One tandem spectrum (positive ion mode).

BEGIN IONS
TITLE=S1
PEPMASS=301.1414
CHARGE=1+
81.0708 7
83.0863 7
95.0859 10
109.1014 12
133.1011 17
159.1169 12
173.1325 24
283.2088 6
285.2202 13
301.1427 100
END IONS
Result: C16H22NaO4+; most likely C16H22O4 as [M+Na]+. No structure assigned. Estimated probability 0.86. It comes off at 6.9 min.
Fragment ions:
81.0708 C6H9+
83.0863 C6H11+
95.0859 C7H11+
109.1014 C8H13+
133.1011 C10H13+
159.1169 C12H15+
173.1325 C13H17+
301.1427 C16H22NaO4+ (precursor)

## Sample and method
Organism: Homo sapiens
Mass spectrometer: Q Exactive
Study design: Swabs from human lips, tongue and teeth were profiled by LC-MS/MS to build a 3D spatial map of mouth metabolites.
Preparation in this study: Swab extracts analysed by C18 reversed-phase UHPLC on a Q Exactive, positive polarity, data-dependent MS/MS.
Method: C18 RP-UHPLC, Q Exactive, positive mode
Material: mouth swab
Study: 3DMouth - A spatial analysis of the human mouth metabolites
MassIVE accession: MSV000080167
